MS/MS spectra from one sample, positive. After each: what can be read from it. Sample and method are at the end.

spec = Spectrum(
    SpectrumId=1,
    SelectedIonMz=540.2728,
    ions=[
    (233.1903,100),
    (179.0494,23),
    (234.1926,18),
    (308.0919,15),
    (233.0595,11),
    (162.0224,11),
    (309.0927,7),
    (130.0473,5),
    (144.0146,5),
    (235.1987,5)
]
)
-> Ion formula probably C26H42N3O7S+. Likely class: Carboxylic acids and derivatives. Estimated probability 0.78. Observed at 6.4 min.

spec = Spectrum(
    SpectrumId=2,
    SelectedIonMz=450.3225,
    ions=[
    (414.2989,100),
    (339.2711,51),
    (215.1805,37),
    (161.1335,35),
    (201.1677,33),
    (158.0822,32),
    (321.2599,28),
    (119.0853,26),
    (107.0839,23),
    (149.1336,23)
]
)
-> Precursor loses 2 H2O to 414.2989. [M+H]+ of C26H43NO5; best candidate, uncertain: Glycoursodeoxycholic acid, CC(CCC(=O)NCC(=O)O)C1CCC2C3C(O)CC4CC(O)CCC4(C)C3CCC12C. Likely class: Steroids and steroid derivatives. Estimated probability 0.66. Observed at 7.1 min.
Chance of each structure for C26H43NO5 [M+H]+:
Glycoursodeoxycholic acid, CC(CCC(=O)NCC(=O)O)C1CCC2C3C(O)CC4CC(O)CCC4(C)C3CCC12C: 0.66
glycodeoxycholic acid, CC(CCC(=O)NCC(=O)O)C1CCC2C3CCC4CC(O)CCC4(C)C3CC(O)C12C: 0.03
none of these: 0.31

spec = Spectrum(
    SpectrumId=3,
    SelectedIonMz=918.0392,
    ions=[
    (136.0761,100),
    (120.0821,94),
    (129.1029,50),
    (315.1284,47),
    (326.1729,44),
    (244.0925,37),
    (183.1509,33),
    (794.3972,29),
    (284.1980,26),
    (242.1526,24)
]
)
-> By mass alone: 136.0761 C8H10NO+, 129.1029 C6H13N2O+. Possible markers: 136.0761 (tyrosine immonium). Formula: undetermined. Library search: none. Observed at 7.4 min.

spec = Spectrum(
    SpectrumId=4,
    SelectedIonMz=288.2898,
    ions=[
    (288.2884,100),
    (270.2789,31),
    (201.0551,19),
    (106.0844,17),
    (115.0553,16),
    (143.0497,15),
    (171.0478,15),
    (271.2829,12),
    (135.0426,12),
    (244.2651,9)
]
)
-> Precursor loses H2O to 270.2789. Ion formula probably C17H38NO2+. Observed at 7.4 min.

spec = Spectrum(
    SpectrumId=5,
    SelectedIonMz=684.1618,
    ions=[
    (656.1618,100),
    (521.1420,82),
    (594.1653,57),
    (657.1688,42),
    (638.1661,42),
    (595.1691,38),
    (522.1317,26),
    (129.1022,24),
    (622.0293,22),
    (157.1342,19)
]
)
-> By mass alone: 157.1342 C8H17N2O+. Formula: undetermined. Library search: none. Observed at 7.4 min.

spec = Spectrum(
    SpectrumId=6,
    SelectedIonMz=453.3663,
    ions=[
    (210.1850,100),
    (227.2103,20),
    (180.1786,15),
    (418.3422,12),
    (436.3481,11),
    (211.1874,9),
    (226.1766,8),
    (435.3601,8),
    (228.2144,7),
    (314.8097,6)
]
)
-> Ion formula probably C26H49N2O4+. A better scan would help confirm this. Estimated probability 0.79. Observed at 7.6 min.

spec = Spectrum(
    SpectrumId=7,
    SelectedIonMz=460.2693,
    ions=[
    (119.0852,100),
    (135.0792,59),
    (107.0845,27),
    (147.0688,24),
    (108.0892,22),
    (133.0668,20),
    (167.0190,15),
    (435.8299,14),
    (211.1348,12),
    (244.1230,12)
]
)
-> Ion formula probably C26H38NO6+. Estimated probability 0.82. Observed at 7.9 min.

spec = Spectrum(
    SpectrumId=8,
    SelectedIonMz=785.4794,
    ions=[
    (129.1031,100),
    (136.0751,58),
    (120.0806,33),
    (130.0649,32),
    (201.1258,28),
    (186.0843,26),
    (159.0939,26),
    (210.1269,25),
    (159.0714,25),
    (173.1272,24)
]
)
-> By mass alone: 130.0649 C9H8N+, 129.1031 C6H13N2O+, 120.0806 C8H10N+. Possible markers: 130.0649 (indole methylene), 120.0806 (phenylalanine immonium). Formula: undetermined. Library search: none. Observed at 8.3 min.

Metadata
Organism: Homo sapiens
Instrument: maXis
Sample: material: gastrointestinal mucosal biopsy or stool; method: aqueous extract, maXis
Title: Human dataset
Keywords: Human, Gastrointestinal tract
MassIVE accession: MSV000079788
